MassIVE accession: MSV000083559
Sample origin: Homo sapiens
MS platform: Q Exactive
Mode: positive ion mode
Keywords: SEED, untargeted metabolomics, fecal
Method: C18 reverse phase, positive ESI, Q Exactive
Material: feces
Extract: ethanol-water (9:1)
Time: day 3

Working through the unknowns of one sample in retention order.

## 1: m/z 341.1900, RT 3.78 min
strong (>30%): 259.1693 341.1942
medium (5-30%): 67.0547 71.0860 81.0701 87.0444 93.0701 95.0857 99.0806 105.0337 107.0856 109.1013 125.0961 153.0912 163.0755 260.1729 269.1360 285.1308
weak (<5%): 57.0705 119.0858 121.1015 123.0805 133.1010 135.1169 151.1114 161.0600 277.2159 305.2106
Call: Small ions: 135.1169 C10H15+, 133.1010 C10H13+, 121.1015 C9H13+, 119.0858 C9H11+, 109.1013 C8H13+, 107.0856 C8H11+, 95.0857 C7H11+, 93.0701 C7H9+, 87.0444 C4H7O2+, 81.0701 C6H9+, 71.0860 C5H11+, 67.0547 C5H7+, 57.0705 C4H9+. Candidate ion formulas, none certain: C17H29N2O3S+ (score 0.18, explains 84%). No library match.

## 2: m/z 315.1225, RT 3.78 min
strong (>30%): 105.0337 [C7H5O+ benzoyl] 149.0600 [C9H9O2+] 163.0756 [C10H11O2+]
medium (5-30%): 95.0857 [C7H11+] 150.0633
weak (<5%): 67.0546 81.0701 [C6H9+] 91.0544 93.0700 109.1014 121.1013 123.1171 141.0912 155.1068 279.2318 281.2109
Call: Likely Diethylene glycol dibenzoate, O=C(OCCOCCOC(=O)c1ccccc1)c1ccccc1 (C18H18O5, [M+H]+). Confidence 0.80.
Possible structures for C18H18O5 [M+H]+ (probability): Diethylene glycol dibenzoate, O=C(OCCOCCOC(=O)c1ccccc1)c1ccccc1, p=0.80; not listed, p=0.20

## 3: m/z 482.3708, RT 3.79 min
strong (>30%): 57.0341 [C3H5O+] 59.0497 [C3H7O+] 157.1227 [C9H17O2+]
medium (5-30%): 67.0547 [C5H7+] 69.0703 [C5H9+] 81.0701 [C6H9+] 83.0857 [C6H11+] 89.0598 [C4H9O2+] 93.0701 [C7H9+] 95.0858 [C7H11+] 97.1012 [C7H13+] 99.0806 [C6H11O+] 101.0963 [C6H13O+] 107.0855 [C8H11+] 109.1014 [C8H13+] 115.0756 [C6H11O2+] 117.0910 [C6H13O2+] 119.0856 [C9H11+] 121.1015 [C9H13+] 125.0960 [C8H13O+] 133.0862 [C6H13O3+] 133.1013 [C10H13+] 147.1171 [C11H15+] 149.0600 [C9H9O2+] 163.0754 [C10H11O2+] 189.1123 [C9H17O4+] 277.2163 295.2274
Call: Likely formula C24H48O8 ([M+NH4]+, ion C24H52NO8+). Confidence 0.84.
Possible structures for C24H48O8 [M+NH4]+ (probability): C=CCOCC(C)OCC(C)OCC(C)OCC(C)OCC(C)OCC(C)OCC(C)O (in silico), p=0.10; 1,5,9,13,17,21,25,29-octaoxacyclodotriacontane, C1COCCCOCCCOCCCOCCCOCCCOCCCOCCCOC1, p=0.08; not listed, p=0.82

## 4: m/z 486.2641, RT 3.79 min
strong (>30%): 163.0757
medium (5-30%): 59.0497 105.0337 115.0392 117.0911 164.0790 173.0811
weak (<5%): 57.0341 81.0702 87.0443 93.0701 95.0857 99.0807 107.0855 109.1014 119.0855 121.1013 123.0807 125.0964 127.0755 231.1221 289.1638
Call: Small ions: 115.0392 C5H7O3+, 59.0497 C3H7O+. Candidate ion formulas, none certain: C23H40N3O6S+ (score 0.09, explains 100%). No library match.

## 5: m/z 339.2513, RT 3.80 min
strong (>30%): 259.1693 [C17H23O2+ (loss of C3H12O2)]
medium (5-30%): 277.1801 [C17H25O3+ (loss of C3H10O)] 305.1755 339.2509 [precursor]
weak (<5%): 69.0705 71.0861 81.0702 83.0859 85.0648 93.0701 95.0856 99.0805 107.0854 109.0647 109.1014 121.1014 134.9843 151.1124 152.9951 189.0915 193.1228 323.1848
Call: Likely formula C20H34O4 ([M+H]+, ion C20H35O4+). This scan alone may not settle the call. Confidence 0.78.

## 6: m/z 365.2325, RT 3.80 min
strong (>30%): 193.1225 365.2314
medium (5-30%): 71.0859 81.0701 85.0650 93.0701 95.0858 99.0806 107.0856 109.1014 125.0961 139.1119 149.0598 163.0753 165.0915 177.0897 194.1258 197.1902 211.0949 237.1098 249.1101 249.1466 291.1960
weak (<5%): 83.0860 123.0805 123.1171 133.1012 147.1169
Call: Small ions: 109.1014 C8H13+, 107.0856 C8H11+, 95.0858 C7H11+, 93.0701 C7H9+, 81.0701 C6H9+, 71.0859 C5H11+. Candidate ion formulas, none certain: C21H33O5+ (score 0.16, explains 70%). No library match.

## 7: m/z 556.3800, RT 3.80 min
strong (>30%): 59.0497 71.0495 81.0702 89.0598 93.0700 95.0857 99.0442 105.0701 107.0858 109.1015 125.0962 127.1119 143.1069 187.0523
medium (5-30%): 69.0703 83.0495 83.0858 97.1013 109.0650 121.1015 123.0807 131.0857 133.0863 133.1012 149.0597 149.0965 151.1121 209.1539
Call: Small ions: 151.1121 C10H15O+, 149.0965 C10H13O+, 133.1012 C10H13+, 133.0863 C6H13O3+, 131.0857 C10H11+, 123.0807 C8H11O+, 121.1015 C9H13+, 109.1015 C8H13+, 107.0858 C8H11+, 105.0701 C8H9+, 97.1013 C7H13+, 95.0857 C7H11+, 93.0700 C7H9+, 89.0598 C4H9O2+, 83.0858 C6H11+, 83.0495 C5H7O+, 81.0702 C6H9+, 71.0495 C4H7O+, 69.0703 C5H9+, 59.0497 C3H7O+. No formula scored well. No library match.

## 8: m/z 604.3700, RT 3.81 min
strong (>30%): 97.1014 [C7H13+] 125.0963 [C8H13O+] 189.1123 [C9H17O4+] 227.1283 [C12H19O4+] 425.3431 [C29H45O2+]
medium (5-30%): 55.0549 [C4H7+] 59.0497 [C3H7O+] 67.0546 [C5H7+] 81.0702 [C6H9+] 83.0494 [C5H7O+] 83.0858 [C6H11+] 89.0599 [C4H9O2+] 93.0701 [C7H9+] 95.0857 [C7H11+] 107.0857 [C8H11+] 109.1014 [C8H13+] 123.0805 [C8H11O+] 123.1169 [C9H15+] 133.1013 [C10H13+] 153.0911 [C9H13O2+] 171.1016 [C9H15O3+] 213.1124 [C11H17O4+] 228.1310 245.1382 [C12H21O5+] 397.2216 [C21H33O7+] 399.2385 [C21H35O7+] 415.2330 [C21H35O8+] 569.3367
Call: Best ion formula, uncertain: C30H54NO11+.

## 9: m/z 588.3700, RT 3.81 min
strong (>30%): 59.0497 [C3H7O+] 81.0702 [C6H9+] 83.0859 [C6H11+] 89.0600 [C4H9O2+] 93.0702 [C7H9+] 95.0857 [C7H11+] 97.1015 [C7H13+] 107.0858 [C8H11+] 109.1015 [C8H13+] 123.0804 [C8H11O+] 125.0965 [C8H13O+] 133.1012 [C10H13+] 189.1122 [C9H17O4+] 227.1280 [C12H19O4+] 245.1386 [C12H21O5+] 289.1453 [C17H21O4+]
medium (5-30%): 55.0549 [C4H7+] 67.0547 [C5H7+] 69.0704 [C5H9+] 71.0859 [C5H11+] 83.0496 [C5H7O+] 95.0493 [C6H7O+] 97.0651 [C6H9O+] 109.0650 [C7H9O+] 111.0805 [C7H11O+] 123.1170 [C9H15+] 133.0863 [C6H13O3+] 151.1120 [C10H15O+]
Call: Likely formula C30H50O10 ([M+NH4]+, ion C30H54NO10+). Confidence 0.85.

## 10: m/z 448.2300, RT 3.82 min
strong (>30%): 145.0650 [C10H9O+] 149.0600 [C9H9O2+] 163.0757 [C10H11O2+]
medium (5-30%): 105.0336 [C7H5O+] 109.1014 [C8H13+] 150.0632 164.0789 193.0861 [C11H13O3+]
weak (<5%): 55.0548 59.0497 81.0703 [C6H9+] 83.0858 85.0650 89.0599 93.0701 95.0860 [C7H11+] 97.1013 105.0702 107.0857 [C8H11+] 117.0699 119.0855 125.0962 133.1013 135.1170 146.0686 151.1123 221.1180 355.1554
Call: Likely formula C24H30O7 ([M+NH4]+, ion C24H34NO7+). Confidence 0.73.

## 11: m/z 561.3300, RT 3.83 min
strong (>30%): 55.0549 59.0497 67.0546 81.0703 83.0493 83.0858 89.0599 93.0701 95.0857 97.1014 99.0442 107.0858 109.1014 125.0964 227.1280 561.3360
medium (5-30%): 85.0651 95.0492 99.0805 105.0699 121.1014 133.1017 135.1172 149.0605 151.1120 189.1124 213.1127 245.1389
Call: Small ions: 135.1172 C10H15+, 133.1017 C10H13+, 121.1014 C9H13+, 109.1014 C8H13+, 107.0858 C8H11+, 105.0699 C8H9+, 97.1014 C7H13+, 95.0857 C7H11+, 93.0701 C7H9+, 89.0599 C4H9O2+, 85.0651 C5H9O+, 83.0858 C6H11+, 81.0703 C6H9+, 67.0546 C5H7+, 59.0497 C3H7O+, 55.0549 C4H7+. Candidate ion formulas, none certain: C28H49O11+ (score 0.16, explains 100%). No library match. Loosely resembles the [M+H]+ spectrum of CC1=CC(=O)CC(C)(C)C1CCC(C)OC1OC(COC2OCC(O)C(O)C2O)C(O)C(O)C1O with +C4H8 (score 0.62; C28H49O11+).

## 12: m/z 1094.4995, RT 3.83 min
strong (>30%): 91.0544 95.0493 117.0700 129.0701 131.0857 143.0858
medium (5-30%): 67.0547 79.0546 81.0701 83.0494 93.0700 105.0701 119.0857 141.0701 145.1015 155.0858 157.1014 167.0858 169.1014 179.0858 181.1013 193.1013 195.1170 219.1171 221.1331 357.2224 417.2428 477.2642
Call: Small ions: 169.1014 C13H13+, 157.1014 C12H13+, 155.0858 C12H11+, 145.1015 C11H13+, 143.0858 C11H11+, 141.0701 C11H9+, 131.0857 C10H11+, 129.0701 C10H9+, 119.0857 C9H11+, 117.0700 C9H9+, 105.0701 C8H9+, 93.0700 C7H9+, 91.0544 C7H7+, 83.0494 C5H7O+, 81.0701 C6H9+, 79.0546 C6H7+, 67.0547 C5H7+. No formula scored well. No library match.

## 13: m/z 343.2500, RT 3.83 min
strong (>30%): 105.0337 [C7H5O+] 149.0600 [C9H9O2+]
medium (5-30%): 57.0705 [C4H9+] 95.0493 [C6H7O+] 106.0370 127.1119 [C8H15O+] 150.0634 163.0757 [C10H11O2+] 265.0186 283.0262
weak (<5%): 55.0548 67.0547 79.0546 81.0702 83.0858 89.0600 95.0857 97.1014 [C7H13+] 107.0857 109.1014 125.0963 [C8H13O+] 139.0755 [C8H11O2+] 150.9843 212.9847 220.9901 239.0006 267.0177 343.2481 [precursor]
Call: Best ion formula, uncertain: C19H35O5+. This scan alone may not settle the call. Confidence 0.72.

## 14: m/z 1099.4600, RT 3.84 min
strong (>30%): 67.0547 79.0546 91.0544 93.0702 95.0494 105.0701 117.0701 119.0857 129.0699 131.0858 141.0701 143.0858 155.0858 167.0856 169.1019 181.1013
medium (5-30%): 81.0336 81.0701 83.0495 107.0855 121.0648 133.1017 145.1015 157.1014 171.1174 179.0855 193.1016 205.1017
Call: Small ions: 171.1174 C13H15+, 169.1019 C13H13+, 157.1014 C12H13+, 155.0858 C12H11+, 145.1015 C11H13+, 143.0858 C11H11+, 141.0701 C11H9+, 133.1017 C10H13+, 131.0858 C10H11+, 129.0699 C10H9+, 119.0857 C9H11+, 117.0701 C9H9+, 107.0855 C8H11+, 105.0701 C8H9+, 93.0702 C7H9+, 91.0544 C7H7+, 83.0495 C5H7O+, 81.0701 C6H9+, 79.0546 C6H7+, 67.0547 C5H7+. No formula scored well. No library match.

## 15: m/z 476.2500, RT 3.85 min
strong (>30%): 81.0702 [C6H9+] 93.0701 [C7H9+] 95.0856 [C7H11+] 107.0857 [C8H11+] 109.1014 [C8H13+] 117.0699 [C9H9+] 125.0962 [C8H13O+] 149.0603 [C9H9O2+] 163.0758 [C10H11O2+] 165.0913 [C10H13O2+] 283.1172 [C14H19O6+]
medium (5-30%): 57.0704 [C4H9+] 59.0609 69.0705 [C5H9+] 91.0543 [C7H7+] 97.1013 [C7H13+] 105.0700 [C8H9+] 109.0648 [C7H9O+] 119.0855 [C9H11+] 121.1014 [C9H13+] 123.0806 [C8H11O+] 127.1118 [C8H15O+] 133.1013 [C10H13+] 135.0807 [C9H11O+] 147.1173 [C11H15+] 159.1173 [C12H15+] 181.0865 [C10H13O3+] 223.0971 [C12H15O4+]
Call: Best ion formula, uncertain: C22H38NO10+. The call may need more than this one scan. Confidence 0.71.

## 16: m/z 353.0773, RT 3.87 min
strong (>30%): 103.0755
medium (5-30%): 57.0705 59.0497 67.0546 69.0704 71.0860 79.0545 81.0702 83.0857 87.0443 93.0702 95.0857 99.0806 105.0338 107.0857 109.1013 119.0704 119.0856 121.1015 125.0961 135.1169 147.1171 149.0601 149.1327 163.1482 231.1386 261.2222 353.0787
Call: Small ions: 149.1327 C11H17+, 147.1171 C11H15+, 135.1169 C10H15+, 121.1015 C9H13+, 119.0856 C9H11+, 119.0704 C5H11O3+, 109.1013 C8H13+, 107.0857 C8H11+, 95.0857 C7H11+, 93.0702 C7H9+, 87.0443 C4H7O2+, 83.0857 C6H11+, 81.0702 C6H9+, 79.0545 C6H7+, 71.0860 C5H11+, 69.0704 C5H9+, 67.0546 C5H7+, 59.0497 C3H7O+, 57.0705 C4H9+. Candidate ion formulas, none certain: C18H13N2O6+ (score 0.49, explains 83%); C17H18ClO6+ (score 0.08, explains 91%). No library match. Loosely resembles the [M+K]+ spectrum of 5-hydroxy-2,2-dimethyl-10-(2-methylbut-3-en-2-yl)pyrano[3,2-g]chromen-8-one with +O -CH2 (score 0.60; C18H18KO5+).

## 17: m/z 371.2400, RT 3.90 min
strong (>30%): 57.0705 [C4H9+] 93.0701 [C7H9+] 97.1014 [C7H13+] 125.0963 [C8H13O+] 127.1119 [C8H15O+] 189.1124 [C9H17O4+] 371.2427 [precursor]
medium (5-30%): 55.0548 [C4H7+] 67.0547 [C5H7+] 69.0339 [C4H5O+] 81.0702 [C6H9+] 83.0858 [C6H11+] 89.0599 [C4H9O2+] 91.0543 [C7H7+] 98.1046 107.0857 [C8H11+] 109.1014 [C8H13+] 111.0806 [C7H11O+] 126.0996 135.0805 [C9H11O+] 143.1070 [C8H15O2+] 153.0913 [C9H13O2+] 171.1018 [C9H15O3+] 227.1282 [C12H19O4+]
weak (<5%): 58.0738 69.0703 [C5H9+] 79.0546 [C6H7+] 190.1158
Call: Best ion formula, uncertain: C20H35O6+. Confidence 0.88.

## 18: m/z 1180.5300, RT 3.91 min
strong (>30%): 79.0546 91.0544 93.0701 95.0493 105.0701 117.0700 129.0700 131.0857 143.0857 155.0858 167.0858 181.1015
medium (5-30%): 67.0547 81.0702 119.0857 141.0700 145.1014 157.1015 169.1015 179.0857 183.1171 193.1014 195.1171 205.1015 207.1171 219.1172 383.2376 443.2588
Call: Small ions: 169.1015 C13H13+, 157.1015 C12H13+, 155.0858 C12H11+, 145.1014 C11H13+, 143.0857 C11H11+, 141.0700 C11H9+, 131.0857 C10H11+, 129.0700 C10H9+, 119.0857 C9H11+, 117.0700 C9H9+, 105.0701 C8H9+, 93.0701 C7H9+, 91.0544 C7H7+, 81.0702 C6H9+, 79.0546 C6H7+, 67.0547 C5H7+. No formula scored well. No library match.

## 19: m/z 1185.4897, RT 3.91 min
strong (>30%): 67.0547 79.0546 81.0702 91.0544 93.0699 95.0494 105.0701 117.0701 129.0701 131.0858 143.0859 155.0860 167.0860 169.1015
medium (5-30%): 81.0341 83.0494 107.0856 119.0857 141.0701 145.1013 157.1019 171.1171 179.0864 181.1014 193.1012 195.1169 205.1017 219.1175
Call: Small ions: 171.1171 C13H15+, 169.1015 C13H13+, 157.1019 C12H13+, 155.0860 C12H11+, 145.1013 C11H13+, 143.0859 C11H11+, 141.0701 C11H9+, 131.0858 C10H11+, 129.0701 C10H9+, 119.0857 C9H11+, 117.0701 C9H9+, 107.0856 C8H11+, 105.0701 C8H9+, 93.0699 C7H9+, 91.0544 C7H7+, 83.0494 C5H7O+, 81.0702 C6H9+, 81.0341 C5H5O+, 79.0546 C6H7+, 67.0547 C5H7+. No formula scored well. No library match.
